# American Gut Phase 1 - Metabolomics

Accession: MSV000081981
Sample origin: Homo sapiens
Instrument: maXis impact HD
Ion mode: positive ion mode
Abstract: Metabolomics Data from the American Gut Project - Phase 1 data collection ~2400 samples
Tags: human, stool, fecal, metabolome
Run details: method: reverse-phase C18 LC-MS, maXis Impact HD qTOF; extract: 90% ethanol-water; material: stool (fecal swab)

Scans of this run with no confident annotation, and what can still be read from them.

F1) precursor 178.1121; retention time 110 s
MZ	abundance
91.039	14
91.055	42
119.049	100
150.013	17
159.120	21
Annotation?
Not annotated.

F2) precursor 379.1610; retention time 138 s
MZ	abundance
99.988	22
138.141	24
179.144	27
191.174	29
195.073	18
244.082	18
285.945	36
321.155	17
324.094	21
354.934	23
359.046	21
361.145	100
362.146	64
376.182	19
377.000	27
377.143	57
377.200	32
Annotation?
Tentative composition C17H23N4O6+. This scan alone may not settle the call.

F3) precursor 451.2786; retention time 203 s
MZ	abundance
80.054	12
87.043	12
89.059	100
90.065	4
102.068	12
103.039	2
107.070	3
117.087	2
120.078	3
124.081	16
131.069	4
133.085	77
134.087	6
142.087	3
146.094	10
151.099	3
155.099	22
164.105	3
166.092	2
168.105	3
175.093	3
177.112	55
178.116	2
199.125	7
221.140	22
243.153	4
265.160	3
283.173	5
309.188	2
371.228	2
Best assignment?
Low-mass fragments fit 89.059 C4H9O2+, 87.043 C4H7O2+. Often a marker: 89.059 (polyethylene glycol unit); isomers are possible.

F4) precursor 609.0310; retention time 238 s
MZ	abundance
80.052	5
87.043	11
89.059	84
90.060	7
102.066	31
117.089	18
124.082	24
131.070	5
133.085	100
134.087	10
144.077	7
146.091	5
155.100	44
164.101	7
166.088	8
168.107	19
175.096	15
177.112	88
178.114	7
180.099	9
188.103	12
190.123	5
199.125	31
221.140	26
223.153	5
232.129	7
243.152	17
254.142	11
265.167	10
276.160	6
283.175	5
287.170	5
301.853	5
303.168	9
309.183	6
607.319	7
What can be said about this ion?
Low-mass fragments fit 131.070 C6H11O3+, 102.066 C3H8N3O+, 89.059 C4H9O2+. Often a marker: 89.059 (polyethylene glycol unit); isomers are possible.

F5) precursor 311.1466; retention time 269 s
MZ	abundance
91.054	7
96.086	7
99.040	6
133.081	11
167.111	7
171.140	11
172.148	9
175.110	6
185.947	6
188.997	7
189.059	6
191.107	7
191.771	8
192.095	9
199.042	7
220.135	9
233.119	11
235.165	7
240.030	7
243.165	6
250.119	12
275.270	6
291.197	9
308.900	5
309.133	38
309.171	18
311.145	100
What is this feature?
Tentative composition C14H24NaO6+. This scan alone may not settle the call.

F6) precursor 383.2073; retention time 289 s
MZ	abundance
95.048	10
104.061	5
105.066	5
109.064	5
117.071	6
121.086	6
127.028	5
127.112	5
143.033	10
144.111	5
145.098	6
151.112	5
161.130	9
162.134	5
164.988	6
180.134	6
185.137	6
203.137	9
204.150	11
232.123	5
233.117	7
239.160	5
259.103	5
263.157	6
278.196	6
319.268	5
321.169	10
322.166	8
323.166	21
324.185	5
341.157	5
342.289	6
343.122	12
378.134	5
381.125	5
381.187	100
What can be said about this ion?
Low-mass fragments fit 151.112 C10H15O+, 121.086 C5H13O3+.

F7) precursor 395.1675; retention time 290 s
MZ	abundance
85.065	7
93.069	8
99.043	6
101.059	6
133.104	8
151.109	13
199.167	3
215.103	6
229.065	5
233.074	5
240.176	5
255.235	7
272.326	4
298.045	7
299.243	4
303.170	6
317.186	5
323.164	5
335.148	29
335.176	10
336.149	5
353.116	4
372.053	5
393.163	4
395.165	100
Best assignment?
Tentative composition C18H28NaO8+.

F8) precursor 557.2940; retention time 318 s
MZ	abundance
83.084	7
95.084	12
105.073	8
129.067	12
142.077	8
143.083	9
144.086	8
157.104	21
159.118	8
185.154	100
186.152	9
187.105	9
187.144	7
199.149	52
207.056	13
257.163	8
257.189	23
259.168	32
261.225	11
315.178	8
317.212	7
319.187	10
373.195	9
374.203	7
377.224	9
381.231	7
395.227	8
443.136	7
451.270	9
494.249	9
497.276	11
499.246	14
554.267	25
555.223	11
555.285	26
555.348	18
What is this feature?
Tentative composition C28H45O11+. This ion alone may not settle the call.

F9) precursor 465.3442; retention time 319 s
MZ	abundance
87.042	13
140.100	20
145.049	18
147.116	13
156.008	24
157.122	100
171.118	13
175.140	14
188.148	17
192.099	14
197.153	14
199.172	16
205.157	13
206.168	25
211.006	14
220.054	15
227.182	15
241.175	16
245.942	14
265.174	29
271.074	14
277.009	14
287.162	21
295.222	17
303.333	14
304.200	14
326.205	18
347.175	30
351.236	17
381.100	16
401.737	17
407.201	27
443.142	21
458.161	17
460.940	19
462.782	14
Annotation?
Low-mass fragments fit 157.122 C9H17O2+, 147.116 C11H15+.

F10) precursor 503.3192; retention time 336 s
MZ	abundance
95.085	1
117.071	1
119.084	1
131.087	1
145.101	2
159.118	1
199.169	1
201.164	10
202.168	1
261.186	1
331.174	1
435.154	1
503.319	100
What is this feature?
Low-mass fragments fit 145.101 C11H13+, 119.084 C9H11+, 117.071 C9H9+, 95.085 C7H11+.

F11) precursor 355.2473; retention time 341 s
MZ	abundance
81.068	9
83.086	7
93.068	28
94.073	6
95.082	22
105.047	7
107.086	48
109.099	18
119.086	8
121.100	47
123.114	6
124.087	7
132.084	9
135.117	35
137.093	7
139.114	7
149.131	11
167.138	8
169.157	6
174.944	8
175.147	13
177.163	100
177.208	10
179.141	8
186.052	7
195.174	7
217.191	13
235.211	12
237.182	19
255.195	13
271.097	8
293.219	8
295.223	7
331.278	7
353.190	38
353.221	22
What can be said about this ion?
Tentative composition C20H35O5+.
Peak formulas, by exact mass: 255.195 = C15H27O3+ loss of C5H8O2 | 195.174 = C13H23O+ loss of C7H12O4 | 177.163 = C13H21+ loss of C7H14O5 | 135.117 = C10H15+ | 121.100 = C9H13+ | 107.086 = C8H11+ | 83.086 = C6H11+

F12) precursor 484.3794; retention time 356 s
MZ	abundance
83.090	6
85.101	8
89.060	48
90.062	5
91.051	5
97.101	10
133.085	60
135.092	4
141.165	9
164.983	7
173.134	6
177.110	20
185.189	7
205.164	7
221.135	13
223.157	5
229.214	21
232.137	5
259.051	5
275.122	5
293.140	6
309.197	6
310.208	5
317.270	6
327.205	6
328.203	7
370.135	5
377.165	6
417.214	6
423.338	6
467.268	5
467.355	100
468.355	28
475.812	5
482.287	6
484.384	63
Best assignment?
Low-mass fragments fit 97.101 C7H13+, 89.060 C4H9O2+, 85.101 C6H13+. Often a marker: 89.060 (polyethylene glycol unit); isomers are possible.

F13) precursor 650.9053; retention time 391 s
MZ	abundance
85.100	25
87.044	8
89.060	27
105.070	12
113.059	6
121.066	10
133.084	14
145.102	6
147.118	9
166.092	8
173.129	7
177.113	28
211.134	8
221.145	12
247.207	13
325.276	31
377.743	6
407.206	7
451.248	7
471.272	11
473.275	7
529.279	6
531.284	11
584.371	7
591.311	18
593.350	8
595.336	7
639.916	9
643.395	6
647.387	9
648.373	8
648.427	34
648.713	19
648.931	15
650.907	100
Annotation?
Low-mass fragments fit 105.070 C8H9+, 89.060 C4H9O2+, 87.044 C4H7O2+. Often a marker: 89.060 (polyethylene glycol unit); isomers are possible.

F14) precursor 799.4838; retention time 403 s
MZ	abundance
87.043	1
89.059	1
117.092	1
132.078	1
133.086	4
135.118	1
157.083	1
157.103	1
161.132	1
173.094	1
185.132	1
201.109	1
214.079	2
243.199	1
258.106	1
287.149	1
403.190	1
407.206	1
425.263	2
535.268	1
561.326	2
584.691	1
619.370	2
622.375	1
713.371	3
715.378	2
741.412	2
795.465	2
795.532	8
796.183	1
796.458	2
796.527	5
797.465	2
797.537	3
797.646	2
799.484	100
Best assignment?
Low-mass fragments fit 161.132 C12H17+, 89.059 C4H9O2+. Often a marker: 89.059 (polyethylene glycol unit); isomers are possible.

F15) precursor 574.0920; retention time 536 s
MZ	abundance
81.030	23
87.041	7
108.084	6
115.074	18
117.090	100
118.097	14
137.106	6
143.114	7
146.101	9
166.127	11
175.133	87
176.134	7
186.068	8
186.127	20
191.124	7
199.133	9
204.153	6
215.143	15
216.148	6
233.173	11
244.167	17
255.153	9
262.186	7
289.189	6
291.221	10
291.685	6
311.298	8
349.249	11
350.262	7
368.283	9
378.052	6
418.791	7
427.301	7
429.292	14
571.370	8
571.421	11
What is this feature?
Low-mass fragments fit 137.106 C8H13N2+, 118.097 C4H12N3O+.

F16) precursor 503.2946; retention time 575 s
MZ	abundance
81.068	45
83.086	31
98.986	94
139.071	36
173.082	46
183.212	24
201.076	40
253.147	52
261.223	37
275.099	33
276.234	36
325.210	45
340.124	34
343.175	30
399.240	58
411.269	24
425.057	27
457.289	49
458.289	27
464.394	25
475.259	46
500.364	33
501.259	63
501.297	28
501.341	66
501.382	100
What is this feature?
Precursor loses CH2O2 to 457.289. Low-mass fragments fit 83.086 C6H11+.
